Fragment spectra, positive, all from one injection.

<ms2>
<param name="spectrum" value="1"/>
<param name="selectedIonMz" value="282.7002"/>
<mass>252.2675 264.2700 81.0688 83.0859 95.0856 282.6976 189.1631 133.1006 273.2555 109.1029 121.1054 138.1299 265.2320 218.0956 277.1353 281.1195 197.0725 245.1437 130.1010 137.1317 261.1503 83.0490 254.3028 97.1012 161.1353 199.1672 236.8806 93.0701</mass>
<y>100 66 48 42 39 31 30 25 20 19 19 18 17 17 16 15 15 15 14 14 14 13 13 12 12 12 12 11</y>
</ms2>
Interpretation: No confident match or formula. Elutes at 412 s.

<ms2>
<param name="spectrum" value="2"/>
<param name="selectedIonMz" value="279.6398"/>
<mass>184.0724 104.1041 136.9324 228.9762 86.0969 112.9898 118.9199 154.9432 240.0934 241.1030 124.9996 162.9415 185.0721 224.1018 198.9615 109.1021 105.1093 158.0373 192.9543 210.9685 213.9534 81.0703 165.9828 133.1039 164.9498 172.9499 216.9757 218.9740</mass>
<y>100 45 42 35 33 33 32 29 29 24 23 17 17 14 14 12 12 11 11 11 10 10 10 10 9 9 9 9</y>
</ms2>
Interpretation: Unknown. Elutes at 436 s.

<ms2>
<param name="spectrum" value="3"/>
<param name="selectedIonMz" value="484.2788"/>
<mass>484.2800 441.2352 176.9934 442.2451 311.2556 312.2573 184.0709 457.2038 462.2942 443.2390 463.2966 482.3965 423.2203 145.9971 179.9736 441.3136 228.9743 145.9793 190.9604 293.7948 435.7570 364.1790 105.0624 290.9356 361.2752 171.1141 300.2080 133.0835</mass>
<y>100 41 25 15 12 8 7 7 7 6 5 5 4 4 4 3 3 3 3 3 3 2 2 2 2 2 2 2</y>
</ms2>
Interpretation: Tentatively the lipid LPE O-18:3 (C23H44NO6P, [M+Na]+). Elutes at 448 s.
Annotated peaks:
- 145.9971 C2H6NNaO3P+
- 441.2352 C21H39NaO6P+ loss of C2H5N
- 484.2800 precursor

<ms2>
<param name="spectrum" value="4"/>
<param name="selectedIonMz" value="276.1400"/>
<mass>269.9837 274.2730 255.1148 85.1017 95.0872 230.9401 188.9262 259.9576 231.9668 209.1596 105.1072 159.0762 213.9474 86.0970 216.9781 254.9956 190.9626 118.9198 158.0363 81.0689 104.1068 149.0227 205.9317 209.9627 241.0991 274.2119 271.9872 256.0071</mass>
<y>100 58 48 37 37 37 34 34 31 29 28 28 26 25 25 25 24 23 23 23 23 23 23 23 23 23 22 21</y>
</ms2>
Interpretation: By mass alone: 104.1068 C5H14NO+, 86.0970 C5H12N+, 85.1017 C6H13+. Often a marker: 104.1068 (choline), 86.0970 (leucine or isoleucine immonium); isomers are possible. Elutes at 452 s.

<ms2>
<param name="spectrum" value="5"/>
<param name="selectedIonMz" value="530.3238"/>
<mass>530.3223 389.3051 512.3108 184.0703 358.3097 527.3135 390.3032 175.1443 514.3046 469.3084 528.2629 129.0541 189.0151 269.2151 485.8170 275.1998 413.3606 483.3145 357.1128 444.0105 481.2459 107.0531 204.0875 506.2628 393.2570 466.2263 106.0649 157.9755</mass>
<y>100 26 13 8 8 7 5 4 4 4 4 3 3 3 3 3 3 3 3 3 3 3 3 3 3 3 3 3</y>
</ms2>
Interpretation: Ion formula probably C27H49NO7P+. Class: Glycerophospholipids. Elutes at 477 s.
Annotated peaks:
- 106.0649 C7H8N+
- 129.0541 C6H9O3+
- 189.0151 C3H10O7P+
- 275.1998 C18H27O2+
- 358.3097 C24H40NO+
- 389.3051 C25H41O3+
- 413.3606 C25H49O4+
- 469.3084 C26H46O5P+ loss of CH3NO2
- 512.3108 C27H47NO6P+ loss of H2O
- 530.3223 precursor

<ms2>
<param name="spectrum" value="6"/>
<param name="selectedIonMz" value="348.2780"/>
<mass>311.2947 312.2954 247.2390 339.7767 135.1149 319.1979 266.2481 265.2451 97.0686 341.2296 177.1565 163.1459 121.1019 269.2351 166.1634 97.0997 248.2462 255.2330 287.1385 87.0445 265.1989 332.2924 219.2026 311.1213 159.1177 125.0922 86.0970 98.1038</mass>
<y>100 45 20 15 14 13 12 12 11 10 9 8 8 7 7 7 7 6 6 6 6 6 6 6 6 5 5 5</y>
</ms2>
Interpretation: By mass alone: 121.1019 C9H13+, 97.0997 C7H13+, 87.0445 C4H7O2+, 86.0970 C5H12N+. Elutes at 626 s.

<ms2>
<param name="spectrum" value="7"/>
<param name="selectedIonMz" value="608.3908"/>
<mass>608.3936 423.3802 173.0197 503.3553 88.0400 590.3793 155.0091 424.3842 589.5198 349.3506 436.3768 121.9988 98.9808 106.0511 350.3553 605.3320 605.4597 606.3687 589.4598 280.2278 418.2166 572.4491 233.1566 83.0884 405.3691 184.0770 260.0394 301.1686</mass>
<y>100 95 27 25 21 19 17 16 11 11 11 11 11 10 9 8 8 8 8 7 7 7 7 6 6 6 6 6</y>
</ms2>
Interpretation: Tentatively the lipid LPS 24:1 (C30H58NO9P, [M+H]+). Elutes at 655 s.
Annotated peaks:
- 88.0400 C3H6NO2+
- 121.9988 C2H5NO3P+
- 155.0091 C3H8O5P+
- 173.0197 C3H10O6P+
- 280.2278 C17H30NO2+
- 405.3691 C27H49O2+
- 418.2166 C16H37NO9P+
- 423.3802 C27H51O3+
- 436.3768 C27H50NO3+
- 590.3793 C30H57NO8P+ loss of H2O
- 608.3936 precursor

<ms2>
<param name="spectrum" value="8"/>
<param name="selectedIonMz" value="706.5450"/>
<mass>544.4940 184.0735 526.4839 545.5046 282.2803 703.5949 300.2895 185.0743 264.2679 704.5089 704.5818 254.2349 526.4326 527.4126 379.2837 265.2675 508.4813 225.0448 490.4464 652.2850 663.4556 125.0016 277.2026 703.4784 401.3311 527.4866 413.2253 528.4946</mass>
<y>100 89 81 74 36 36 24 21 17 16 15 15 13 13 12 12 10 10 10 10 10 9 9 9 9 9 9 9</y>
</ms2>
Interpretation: Mass differences fit C6H10O5 to 544.4940, C6H12O6 to 526.4839. Elutes at 661 s.

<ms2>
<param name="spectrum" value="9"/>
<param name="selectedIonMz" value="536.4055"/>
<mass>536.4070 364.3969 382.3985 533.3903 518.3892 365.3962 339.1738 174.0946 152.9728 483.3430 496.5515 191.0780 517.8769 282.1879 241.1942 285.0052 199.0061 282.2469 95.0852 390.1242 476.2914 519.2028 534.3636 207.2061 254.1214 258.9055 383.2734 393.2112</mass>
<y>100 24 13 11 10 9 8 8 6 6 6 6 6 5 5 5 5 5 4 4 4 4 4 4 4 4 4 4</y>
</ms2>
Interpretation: By mass alone: 95.0852 C7H11+. Elutes at 662 s.

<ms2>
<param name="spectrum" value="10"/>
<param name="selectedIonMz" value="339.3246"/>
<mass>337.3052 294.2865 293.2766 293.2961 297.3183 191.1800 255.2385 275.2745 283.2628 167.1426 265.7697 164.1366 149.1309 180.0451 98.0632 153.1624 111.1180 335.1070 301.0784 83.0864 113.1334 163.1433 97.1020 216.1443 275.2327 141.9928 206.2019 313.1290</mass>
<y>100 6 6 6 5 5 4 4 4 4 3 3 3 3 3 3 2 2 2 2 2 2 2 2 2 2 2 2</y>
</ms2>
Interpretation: Ion formula probably C22H43O2+. A better scan would help confirm this. Some main peaks are unassigned, so the spectrum may be mixed. Elutes at 676 s.

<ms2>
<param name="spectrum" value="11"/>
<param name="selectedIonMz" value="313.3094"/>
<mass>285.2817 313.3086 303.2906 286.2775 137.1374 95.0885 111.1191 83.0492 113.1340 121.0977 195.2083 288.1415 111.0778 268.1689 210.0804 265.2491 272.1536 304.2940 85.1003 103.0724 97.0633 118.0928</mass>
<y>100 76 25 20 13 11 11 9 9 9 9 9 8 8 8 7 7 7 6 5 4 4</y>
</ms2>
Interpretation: Ion formula probably C20H41O2+. Some main peaks are unassigned, so the spectrum may be mixed. Elutes at 779 s.

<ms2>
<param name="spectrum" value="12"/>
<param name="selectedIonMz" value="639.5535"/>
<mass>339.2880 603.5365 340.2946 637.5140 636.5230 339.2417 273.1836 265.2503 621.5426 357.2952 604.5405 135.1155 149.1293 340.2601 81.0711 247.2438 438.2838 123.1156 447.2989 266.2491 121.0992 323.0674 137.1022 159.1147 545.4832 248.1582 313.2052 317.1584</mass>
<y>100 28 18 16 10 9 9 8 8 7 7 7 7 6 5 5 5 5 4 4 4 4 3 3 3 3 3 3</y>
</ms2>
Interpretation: Ion formula probably C39H75O6+. Elutes at 836 s.
Annotated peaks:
- 123.1156 C9H15+
- 135.1155 C10H15+
- 265.2503 C18H33O+
- 273.1836 C18H25O2+
- 339.2880 C21H39O3+
- 603.5365 C39H71O4+ loss of 2 H2O
- 621.5426 C39H73O5+ loss of H2O

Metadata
Source: Mus musculus
Acquired on: maXis
Preparation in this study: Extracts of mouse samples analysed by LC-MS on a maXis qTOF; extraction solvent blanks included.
Run details: genotype: wild type; model: MUP-uPA
Data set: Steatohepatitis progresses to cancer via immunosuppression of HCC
